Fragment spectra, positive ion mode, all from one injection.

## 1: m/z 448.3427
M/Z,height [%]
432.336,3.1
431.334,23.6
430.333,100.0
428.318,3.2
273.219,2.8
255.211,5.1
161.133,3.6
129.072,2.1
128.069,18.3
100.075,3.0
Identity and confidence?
Ion formula C27H46NO4+; adduct and structure open. This scan alone may not settle the call. Observed at 178 s.

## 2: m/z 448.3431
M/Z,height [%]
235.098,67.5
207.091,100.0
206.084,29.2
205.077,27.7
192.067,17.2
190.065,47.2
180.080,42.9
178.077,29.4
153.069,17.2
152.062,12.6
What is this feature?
Ion formula C27H46NO4+; adduct and structure open. This scan alone may not settle the call. Observed at 180 s.

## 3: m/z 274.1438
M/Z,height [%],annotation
274.144,100.0,precursor
190.060,16.7,
189.054,76.7,C11H9O3+ loss of C5H11N
171.042,26.5,
161.057,21.9,
147.043,16.7,C9H7O2+
143.049,14.5,C10H7O+
133.063,15.2,
123.040,9.0,
115.053,35.0,C9H7+
Which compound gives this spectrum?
Ion formula C16H20NO3+; adduct and structure open. This scan alone may not settle the call. Confidence 0.97. Observed at 181 s.

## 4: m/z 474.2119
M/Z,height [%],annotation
474.211,100.0,precursor
456.202,14.8,
446.205,30.5,
428.194,14.3,
380.331,22.6,
328.153,35.2,
300.148,40.0,C20H18N3+
207.092,62.6,C14H11N2+
178.076,16.6,C14H10+•
141.052,13.0,C5H10NaO3+
What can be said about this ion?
Tentatively Valeryl-4-hydroxyvalsartan, CC(O)CCC(=O)N(Cc1ccc(-c2ccccc2-c2nn[nH]n2)cc1)C(C(=O)O)C(C)C (C24H29N5O4, [M+Na]+). Confidence 0.69. Observed at 182 s.
Ranked candidates for C24H29N5O4 [M+Na]+: 69% Valeryl-4-hydroxyvalsartan, CC(O)CCC(=O)N(Cc1ccc(-c2ccccc2-c2nn[nH]n2)cc1)C(C(=O)O)C(C)C | 31% something else

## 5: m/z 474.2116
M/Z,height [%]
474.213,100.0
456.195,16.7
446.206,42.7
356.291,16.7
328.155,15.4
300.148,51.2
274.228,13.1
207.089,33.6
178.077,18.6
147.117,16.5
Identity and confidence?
Fragments with one fitting formula: 147.117 C11H15+. Observed at 183 s.

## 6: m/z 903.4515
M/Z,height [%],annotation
452.228,60.0,
434.222,34.5,
352.175,34.6,
235.098,84.4,C14H11N4+
208.094,33.3,
207.092,100.0,
191.069,11.5,C11H11O3+
190.067,12.9,
180.082,24.9,
178.079,13.2,
Which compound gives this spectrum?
Ion formula probably C48H59N10O8+. This ion alone may not settle the call. Confidence 0.61. Observed at 183 s.

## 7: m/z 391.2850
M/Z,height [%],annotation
374.279,9.3,
373.274,15.1,
356.267,29.1,
355.263,100.0,C24H35O2+ loss of 2 H2O
337.251,14.8,C24H33O+ loss of 3 H2O
147.117,10.0,C11H15+
145.101,9.5,C11H13+
143.086,8.1,C11H11+
119.085,14.4,C9H11+
107.085,7.8,C8H11+
What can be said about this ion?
Likely cholic acid, CC(CCC(=O)O)C1CCC2C3C(O)CC4CC(O)CCC4(C)C3CC(O)C12C or a close isomer (C24H40O5, [M+H-H2O]+). Confidence 0.75. Observed at 184 s.
Ranked candidates: 36% cholic acid, CC(CCC(=O)O)C1CCC2C3C(O)CC4CC(O)CCC4(C)C3CC(O)C12C as [M+H-H2O]+ | 4% CC(CCC(=O)O)C1CCC2C3CCC4CC(O)CCC4(C)C34OC4CC12C as [M+H]+ | 4% 3beta-Hydroxy-11-oxo-5beta-cholan-24-oic Acid, CC(CCC(=O)O)C1CCC2C3CCC4CC(O)CCC4(C)C3C(=O)CC12C as [M+H]+ | 4% CC(CCC(=O)O)C1CCC2C3C(O)CC4CC(O)CCC4(C)C3C(O)CC12C as [M+H-H2O]+ | 4% 3alpha,12alpha,15alpha-Trihydroxy-5beta-cholan-24-oic Acid, CC(CCC(=O)O)C1CC(O)C2C3CCC4CC(O)CCC4(C)C3CC(O)C12C as [M+H-H2O]+ | 48% something else

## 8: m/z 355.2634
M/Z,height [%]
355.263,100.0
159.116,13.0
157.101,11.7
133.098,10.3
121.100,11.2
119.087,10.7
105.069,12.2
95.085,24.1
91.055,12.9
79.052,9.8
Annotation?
Ion formula C24H35O2+; adduct and structure open. Possibly formed in the source. Observed at 185 s.

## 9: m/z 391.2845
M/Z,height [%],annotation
373.275,16.8,
356.265,27.0,
355.263,100.0,C24H35O2+ loss of 2 H2O
337.253,14.3,
213.165,12.5,
147.117,11.7,C11H15+
145.100,13.5,C11H13+
133.102,9.3,
119.086,7.0,C9H11+
107.084,12.3,
Best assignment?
Ion formula C24H39O4+; adduct and structure open. This scan alone may not settle the call. Confidence 0.98. Observed at 185 s.

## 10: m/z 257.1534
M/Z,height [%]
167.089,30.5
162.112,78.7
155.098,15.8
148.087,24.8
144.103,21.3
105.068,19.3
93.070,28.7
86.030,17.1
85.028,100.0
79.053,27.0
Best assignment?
Ion formula probably C17H21O2+. This scan alone may not settle the call. Some main peaks are unassigned, so the spectrum may be mixed. Observed at 185 s.

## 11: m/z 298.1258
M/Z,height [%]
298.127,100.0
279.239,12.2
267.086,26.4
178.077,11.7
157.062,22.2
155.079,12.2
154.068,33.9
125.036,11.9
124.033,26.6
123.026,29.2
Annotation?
Candidate ion formulas, none certain: C18H20NOS+, score 0.41. Observed at 187 s.

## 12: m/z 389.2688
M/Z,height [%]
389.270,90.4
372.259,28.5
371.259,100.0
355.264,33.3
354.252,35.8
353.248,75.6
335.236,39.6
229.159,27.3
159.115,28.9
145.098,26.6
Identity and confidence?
Precursor loses 3 H2O to 335.236. Observed at 187 s.

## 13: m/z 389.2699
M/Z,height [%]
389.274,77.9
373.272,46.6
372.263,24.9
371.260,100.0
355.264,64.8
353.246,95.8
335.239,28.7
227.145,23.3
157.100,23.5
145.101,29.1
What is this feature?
No confident match or formula. Observed at 188 s.

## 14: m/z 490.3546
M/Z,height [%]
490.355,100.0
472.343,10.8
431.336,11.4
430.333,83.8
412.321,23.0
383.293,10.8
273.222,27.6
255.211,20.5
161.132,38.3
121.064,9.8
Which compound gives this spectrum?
Precursor loses H2O to 472.343, C2H4O2 to 430.333. Fragments with one fitting formula: 161.132 C12H17+. Observed at 188 s.

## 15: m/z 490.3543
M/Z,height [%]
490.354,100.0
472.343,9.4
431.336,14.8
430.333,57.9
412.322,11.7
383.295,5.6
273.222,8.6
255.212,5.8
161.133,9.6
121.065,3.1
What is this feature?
Precursor loses H2O to 472.343, C2H4O2 to 430.333. Fragments with one fitting formula: 121.065 C8H9O+. Observed at 189 s.

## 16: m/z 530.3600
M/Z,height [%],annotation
530.359,100.0,precursor
513.351,4.7,
512.346,24.6,C30H46N3O4+ loss of H2O
203.042,13.2,
202.052,4.7,
201.048,37.0,
166.076,19.4,C13H10+•
165.069,13.4,C13H9+
156.077,61.5,C6H10N3O2+
110.070,34.5,C5H8N3+
Best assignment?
Ion C30H48N3O5+, likely [M+H]+ of C30H47N3O5; structure open. Confidence 0.77. Observed at 189 s.

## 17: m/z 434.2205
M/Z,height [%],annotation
350.158,11.1,
236.102,15.6,
235.098,100.0,C14H11N4+
207.091,79.4,C14H11N2+
206.083,14.5,C14H10N2+•
205.076,17.1,C14H9N2+
192.068,11.8,C13H8N2+•
190.065,21.7,
180.080,34.4,C13H10N+
178.076,17.6,
Best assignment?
Ion formula C24H28N5O3+; adduct and structure open. Confidence 0.95. Observed at 189 s.
Ranked candidates: 30% Valeryl-4-hydroxyvalsartan, CC(O)CCC(=O)N(Cc1ccc(-c2ccccc2-c2nn[nH]n2)cc1)C(C(=O)O)C(C)C as [M+H-H2O]+ | 27% C=CCCC(=O)N(Cc1ccc(-c2ccccc2-c2nn[nH]n2)cc1)C(C(=O)O)C(C)C as [M+H]+ | 43% something else

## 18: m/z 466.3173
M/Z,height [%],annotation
430.294,27.2,C26H40NO4+ loss of 2 H2O
414.290,4.7,
413.290,21.0,
412.285,100.0,C26H38NO3+ loss of 3 H2O
371.261,8.6,
338.254,7.2,
337.253,30.5,
319.242,8.1,C24H31+
227.143,4.9,C16H19O+
157.099,4.3,
What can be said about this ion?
[M+H]+ of C26H43NO6, probably glycocholic acid, CC(CCC(=O)NCC(=O)O)C1CCC2C3C(O)CC4CC(O)CCC4(C)C3CC(O)C12C. Confidence 0.89. Observed at 190 s.
Ranked candidates for C26H43NO6 [M+H]+: 89% glycocholic acid, CC(CCC(=O)NCC(=O)O)C1CCC2C3C(O)CC4CC(O)CCC4(C)C3CC(O)C12C | 11% something else

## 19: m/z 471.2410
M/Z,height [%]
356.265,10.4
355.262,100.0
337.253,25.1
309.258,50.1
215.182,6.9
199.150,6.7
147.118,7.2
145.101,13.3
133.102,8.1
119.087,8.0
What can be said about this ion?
Ion formula C24H39O7S+; adduct and structure open. This scan alone may not settle the call. Some main peaks are unassigned, so the spectrum may be mixed. Observed at 191 s.

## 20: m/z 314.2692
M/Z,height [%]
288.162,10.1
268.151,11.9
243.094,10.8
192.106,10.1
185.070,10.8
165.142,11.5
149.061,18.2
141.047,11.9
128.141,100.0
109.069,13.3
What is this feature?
Ion formula probably C18H36NO3+. Some main peaks are unassigned, so the spectrum may be mixed. Observed at 192 s.

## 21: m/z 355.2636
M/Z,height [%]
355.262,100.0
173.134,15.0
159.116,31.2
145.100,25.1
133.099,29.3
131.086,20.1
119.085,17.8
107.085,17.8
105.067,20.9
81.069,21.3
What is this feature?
Ion formula C24H35O2+; adduct and structure open. Observed at 192 s.

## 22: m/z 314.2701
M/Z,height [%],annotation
312.210,10.5,
212.158,10.5,
186.150,26.7,
185.132,10.8,
166.065,9.8,
149.056,18.2,
129.151,9.5,
129.071,9.8,
128.143,100.0,C8H18N+
109.098,9.1,
Identity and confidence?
Ion formula C18H36NO3+; adduct and structure open. This scan alone may not settle the call. Confidence 0.94. Observed at 192 s.

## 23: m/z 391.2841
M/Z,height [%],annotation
373.272,34.9,C24H37O3+ loss of H2O
356.265,19.3,
355.263,100.0,C24H35O2+ loss of 2 H2O
337.250,14.5,
207.135,15.6,
161.132,20.7,C12H17+
147.118,17.3,
145.100,18.5,
121.098,12.5,
119.085,20.2,C9H11+
Best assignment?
Ion formula C24H39O4+; adduct and structure open. This scan alone may not settle the call. Confidence 0.98. Observed at 193 s.
Ranked candidates: 4% 3a,7k-chenodeoxy-cholic-acid, CC(CCC(=O)O)C1CCC2C3C(=O)CC4CC(O)CCC4(C)C3CCC12C as [M+H]+ | 3% 3beta-Hydroxy-11-oxo-5beta-cholan-24-oic Acid, CC(CCC(=O)O)C1CCC2C3CCC4CC(O)CCC4(C)C3C(=O)CC12C as [M+H]+ | 3% Muricholic acid, CC(CCC(=O)O)C1CCC2C3C(O)C(O)C4CC(O)CCC4(C)C3CCC12C as [M+H-H2O]+ | 90% something else

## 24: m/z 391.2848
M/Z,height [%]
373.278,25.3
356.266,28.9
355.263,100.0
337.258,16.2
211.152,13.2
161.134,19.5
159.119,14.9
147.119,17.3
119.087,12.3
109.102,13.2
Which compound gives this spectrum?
Ion C24H39O4+, likely [M+H]+ of C24H38O4; structure open. Observed at 194 s.

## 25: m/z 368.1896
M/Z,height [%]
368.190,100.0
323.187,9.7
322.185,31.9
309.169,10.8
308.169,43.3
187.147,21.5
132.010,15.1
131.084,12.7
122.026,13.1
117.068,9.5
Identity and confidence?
Ion formula probably C19H30NO4S+. This scan alone may not settle the call. Observed at 195 s.

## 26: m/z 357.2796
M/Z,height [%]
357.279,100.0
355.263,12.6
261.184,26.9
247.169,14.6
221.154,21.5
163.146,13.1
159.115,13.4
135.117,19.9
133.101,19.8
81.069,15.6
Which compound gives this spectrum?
Ion formula C24H37O2+; adduct and structure open. Observed at 195 s.

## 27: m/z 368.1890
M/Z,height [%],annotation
368.187,100.0,precursor
322.182,46.9,C18H28NO2S+ loss of CH2O2
308.167,76.7,C17H26NO2S+ loss of C2H4O2
159.116,20.5,C12H15+
132.011,31.2,C4H6NO2S+
131.086,42.8,C10H11+
122.027,36.0,C3H8NO2S+
119.086,33.9,
117.070,40.8,C9H9+
91.054,27.8,C7H7+
Annotation?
Ion formula probably C19H30NO4S+. Confidence 0.85. Observed at 196 s.

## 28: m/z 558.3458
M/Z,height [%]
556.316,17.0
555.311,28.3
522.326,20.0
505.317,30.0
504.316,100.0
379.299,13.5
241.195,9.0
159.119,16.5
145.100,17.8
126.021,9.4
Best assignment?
Ion formula C29H52NO7S+; adduct and structure open. Observed at 197 s.

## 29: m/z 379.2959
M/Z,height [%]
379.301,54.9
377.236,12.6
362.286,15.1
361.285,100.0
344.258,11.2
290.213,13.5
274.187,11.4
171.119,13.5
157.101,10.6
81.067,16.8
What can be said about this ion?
Precursor loses H2O + NH3 to 344.258. Fragments with one fitting formula: 157.101 C12H13+. Observed at 197 s.

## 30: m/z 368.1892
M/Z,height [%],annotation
368.189,100.0,precursor
323.186,1.8,
322.183,13.1,C18H28NO2S+ loss of CH2O2
309.172,4.7,
308.167,19.7,C17H26NO2S+ loss of C2H4O2
192.032,6.2,C6H10NO4S+
187.147,4.0,C14H19+
132.011,10.5,C4H6NO2S+
116.070,3.1,C5H10NO2+
86.005,3.1,
Best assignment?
Ion C19H30NO4S+, likely [M+H]+ of C19H29NO4S; structure open. Confidence 0.88. Observed at 197 s.

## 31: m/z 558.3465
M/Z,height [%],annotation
555.312,12.3,
522.328,16.8,
505.318,22.6,
504.314,100.0,C29H46NO4S+ loss of 3 H2O
502.294,11.4,C26H46O7S+•
379.303,12.5,
171.115,9.0,
159.117,8.2,C12H15+
145.101,13.1,C11H13+
126.023,11.9,
Which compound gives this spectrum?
Tentatively CC(CCCC(C)C1CCC2C3C(O)CC4CC(O)CCC4(C)C3CC(O)C12C)C(=O)NCCS(=O)(=O)O or a related isomer (C29H51NO7S, [M+H]+). Confidence 0.50. Observed at 198 s.
Ranked candidates for C29H51NO7S [M+H]+: 40% CC(CCCC(C)C1CCC2C3C(O)CC4CC(O)CCC4(C)C3CC(O)C12C)C(=O)NCCS(=O)(=O)O | 6% CC(CCCC(C)C1CCC2C3C(O)CC4CC(O)CC(O)C4(C)C3CCC12C)C(=O)NCCS(=O)(=O)O | 54% something else

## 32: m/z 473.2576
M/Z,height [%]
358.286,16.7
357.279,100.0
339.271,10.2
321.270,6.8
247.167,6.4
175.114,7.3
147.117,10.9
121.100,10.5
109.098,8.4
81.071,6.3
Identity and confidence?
Ion C24H41O7S+, likely [M+H]+ of C24H40O7S; structure open. Observed at 201 s.

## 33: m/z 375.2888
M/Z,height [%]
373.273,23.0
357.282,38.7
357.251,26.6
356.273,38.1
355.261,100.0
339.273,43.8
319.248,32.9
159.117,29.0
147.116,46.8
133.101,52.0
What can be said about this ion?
Ion formula C24H39O3+; adduct and structure open. Observed at 204 s.

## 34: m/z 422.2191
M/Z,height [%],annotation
352.176,19.6,C19H22N5O2+ loss of C4H6O
306.173,32.8,C20H22N2O+•
277.133,76.1,C18H17N2O+
235.097,86.9,C14H11N4+
207.091,100.0,C14H11N2+
205.076,19.6,C14H9N2+
192.068,18.7,C13H8N2+•
190.064,34.3,C14H8N+
180.081,44.8,C13H10N+
178.076,32.9,C14H10+•
Best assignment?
Tentatively CCCC(=O)N(Cc1ccc(-c2ccccc2-c2nn[nH]n2)cc1)C(C(=O)O)C(C)C (C23H27N5O3, [M+H]+). Confidence 0.54. Observed at 205 s.
Ranked candidates for C23H27N5O3 [M+H]+: 54% CCCC(=O)N(Cc1ccc(-c2ccccc2-c2nn[nH]n2)cc1)C(C(=O)O)C(C)C | 46% something else

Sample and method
Species: Homo sapiens
Instrument: maXis
Clinical group: healthy
Material: feces
Method: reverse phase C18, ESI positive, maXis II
Extract: methanol-water (1:1)
Dataset: twin study
Repository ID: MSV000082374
